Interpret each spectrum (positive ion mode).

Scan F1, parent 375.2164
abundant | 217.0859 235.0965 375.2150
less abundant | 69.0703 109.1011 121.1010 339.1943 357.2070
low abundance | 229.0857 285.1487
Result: Low-mass fragments fit 109.1011 C8H13+, 69.0703 C5H9+. No confident formula. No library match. Retention 244 s.

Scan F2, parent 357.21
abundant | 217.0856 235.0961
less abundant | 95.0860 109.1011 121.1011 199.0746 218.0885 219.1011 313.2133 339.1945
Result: Low-mass fragments fit 109.1011 C8H13+, 95.0860 C7H11+. No confident formula. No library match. Retention 245 s.

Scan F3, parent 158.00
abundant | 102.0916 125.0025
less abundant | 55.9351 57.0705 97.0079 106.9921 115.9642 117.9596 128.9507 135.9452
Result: Reads as inorganic or metal-containing ion. A better scan would help confirm this. Retention 234 s.

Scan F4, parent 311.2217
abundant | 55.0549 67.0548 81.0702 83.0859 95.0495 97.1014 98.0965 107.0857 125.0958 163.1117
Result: Low-mass fragments fit 107.0857 C8H11+, 98.0965 C6H12N+, 97.1014 C7H13+, 95.0495 C6H7O+, 83.0859 C6H11+, 81.0702 C6H9+, 67.0548 C5H7+, 55.0549 C4H7+. No confident formula. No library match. Retention 231 s.

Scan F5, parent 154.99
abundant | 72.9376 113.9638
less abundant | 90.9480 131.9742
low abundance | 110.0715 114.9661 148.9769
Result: Reads as inorganic or metal-containing ion. Retention 243 s.

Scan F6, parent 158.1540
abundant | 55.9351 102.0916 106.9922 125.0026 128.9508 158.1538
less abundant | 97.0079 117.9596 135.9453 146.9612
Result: Low-mass fragments fit 102.0916 C5H12NO+. No confident formula. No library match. Retention 236 s.

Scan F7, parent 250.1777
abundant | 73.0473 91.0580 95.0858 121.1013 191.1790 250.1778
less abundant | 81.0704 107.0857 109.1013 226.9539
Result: Low-mass fragments fit 109.1013 C8H13+, 95.0858 C7H11+, 81.0704 C6H9+. No confident formula. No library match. Retention 236 s.

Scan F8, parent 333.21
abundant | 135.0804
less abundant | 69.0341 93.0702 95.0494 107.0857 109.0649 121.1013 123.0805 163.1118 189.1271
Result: Low-mass fragments fit 123.0805 C8H11O+, 109.0649 C7H9O+, 107.0857 C8H11+, 95.0494 C6H7O+, 93.0702 C7H9+, 69.0341 C4H5O+. No confident formula. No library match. Retention 241 s.

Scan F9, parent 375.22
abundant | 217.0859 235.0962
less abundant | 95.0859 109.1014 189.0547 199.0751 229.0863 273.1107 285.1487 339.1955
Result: Low-mass fragments fit 109.1014 C8H13+, 95.0859 C7H11+. No confident formula. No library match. Retention 240 s.

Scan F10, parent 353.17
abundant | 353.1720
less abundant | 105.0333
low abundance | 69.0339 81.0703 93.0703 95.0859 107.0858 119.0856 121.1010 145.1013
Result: Low-mass fragments fit 145.1013 C11H13+, 119.0856 C9H11+, 107.0858 C8H11+, 95.0859 C7H11+, 93.0703 C7H9+, 81.0703 C6H9+, 69.0339 C4H5O+. No confident formula. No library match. Retention 239 s.

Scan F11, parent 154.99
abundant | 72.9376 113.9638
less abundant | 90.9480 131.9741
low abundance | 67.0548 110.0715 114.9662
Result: Reads as inorganic or metal-containing ion. Retention 233 s.

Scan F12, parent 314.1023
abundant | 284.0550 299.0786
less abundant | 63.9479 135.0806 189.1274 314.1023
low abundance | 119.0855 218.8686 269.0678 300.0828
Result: Low-mass fragments fit 135.0806 C9H11O+, 119.0855 C9H11+. No confident formula. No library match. Retention 234 s.

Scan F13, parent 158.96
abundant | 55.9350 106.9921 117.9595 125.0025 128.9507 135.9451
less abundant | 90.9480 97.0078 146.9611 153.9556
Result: Reads as inorganic or metal-containing ion. Retention 230 s.

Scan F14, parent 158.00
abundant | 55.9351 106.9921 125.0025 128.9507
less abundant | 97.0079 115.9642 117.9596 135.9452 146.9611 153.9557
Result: Reads as inorganic or metal-containing ion. Retention 243 s.

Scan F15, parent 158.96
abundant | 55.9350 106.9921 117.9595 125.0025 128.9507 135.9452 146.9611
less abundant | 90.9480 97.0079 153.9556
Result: Reads as inorganic or metal-containing ion. Retention 242 s.

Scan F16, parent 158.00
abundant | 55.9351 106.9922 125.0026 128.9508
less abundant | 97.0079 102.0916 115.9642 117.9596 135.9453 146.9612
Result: Reads as inorganic or metal-containing ion. Retention 239 s.

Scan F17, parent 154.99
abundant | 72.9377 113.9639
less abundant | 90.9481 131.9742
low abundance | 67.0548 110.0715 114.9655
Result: Reads as inorganic or metal-containing ion. Retention 240 s.

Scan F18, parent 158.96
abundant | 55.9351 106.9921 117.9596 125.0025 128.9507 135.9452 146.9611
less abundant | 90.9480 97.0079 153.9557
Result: Reads as inorganic or metal-containing ion. Retention 245 s.

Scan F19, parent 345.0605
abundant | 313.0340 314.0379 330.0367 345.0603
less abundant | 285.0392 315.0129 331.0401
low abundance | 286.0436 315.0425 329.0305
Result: No confident formula. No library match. Retention 225 s.

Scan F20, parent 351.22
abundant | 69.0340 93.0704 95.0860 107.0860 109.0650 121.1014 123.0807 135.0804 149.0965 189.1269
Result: Low-mass fragments fit 149.0965 C10H13O+, 135.0804 C9H11O+, 123.0807 C8H11O+, 109.0650 C7H9O+, 107.0860 C8H11+, 95.0860 C7H11+, 93.0704 C7H9+, 69.0340 C4H5O+. No confident formula. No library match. Retention 237 s.

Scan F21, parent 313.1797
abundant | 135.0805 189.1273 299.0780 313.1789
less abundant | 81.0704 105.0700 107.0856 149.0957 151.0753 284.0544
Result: Low-mass fragments fit 135.0805 C9H11O+, 107.0856 C8H11+, 105.0700 C8H9+, 81.0704 C6H9+. No confident formula. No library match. Retention 235 s.

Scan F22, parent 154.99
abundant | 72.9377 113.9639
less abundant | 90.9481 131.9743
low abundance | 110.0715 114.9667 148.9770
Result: Reads as inorganic or metal-containing ion. Retention 226 s.

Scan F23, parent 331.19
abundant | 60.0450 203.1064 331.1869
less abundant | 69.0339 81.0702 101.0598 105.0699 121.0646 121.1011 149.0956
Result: Low-mass fragments fit 105.0699 C8H9+, 101.0598 C5H9O2+, 81.0702 C6H9+, 69.0339 C4H5O+, 60.0450 C2H6NO+. No confident formula. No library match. Retention 229 s.

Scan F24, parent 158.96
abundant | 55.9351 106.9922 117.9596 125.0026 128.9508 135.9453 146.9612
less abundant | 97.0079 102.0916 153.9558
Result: Reads as inorganic or metal-containing ion. Retention 238 s.

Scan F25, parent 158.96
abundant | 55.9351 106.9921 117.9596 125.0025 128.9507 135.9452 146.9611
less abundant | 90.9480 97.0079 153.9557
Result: Reads as inorganic or metal-containing ion. Retention 226 s.

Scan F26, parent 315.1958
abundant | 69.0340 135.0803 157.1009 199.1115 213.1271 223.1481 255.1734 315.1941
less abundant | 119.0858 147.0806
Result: Low-mass fragments fit 157.1009 C12H13+, 119.0858 C9H11+, 69.0340 C4H5O+. No confident formula. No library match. Retention 238 s.

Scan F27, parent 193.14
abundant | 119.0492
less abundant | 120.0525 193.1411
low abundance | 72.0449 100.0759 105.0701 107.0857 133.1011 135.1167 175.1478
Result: No confident formula. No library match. Retention 227 s.

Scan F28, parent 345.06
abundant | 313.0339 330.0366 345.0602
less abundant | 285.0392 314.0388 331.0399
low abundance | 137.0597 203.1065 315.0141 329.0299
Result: No confident formula. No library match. Retention 236 s.

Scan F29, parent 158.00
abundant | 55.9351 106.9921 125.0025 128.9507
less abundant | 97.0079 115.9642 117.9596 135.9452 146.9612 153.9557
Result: Reads as inorganic or metal-containing ion. Retention 226 s.

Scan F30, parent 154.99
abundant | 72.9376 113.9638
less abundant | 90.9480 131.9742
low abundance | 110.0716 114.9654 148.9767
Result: Reads as inorganic or metal-containing ion. Retention 229 s.

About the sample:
Source: Euphorbiaceae
Acquired on: Q-Exactive Plus
Preparation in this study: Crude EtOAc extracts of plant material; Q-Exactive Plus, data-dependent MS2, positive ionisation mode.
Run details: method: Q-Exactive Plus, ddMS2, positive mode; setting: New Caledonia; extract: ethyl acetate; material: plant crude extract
Study: New Caledonian Euphorbiaceae part1
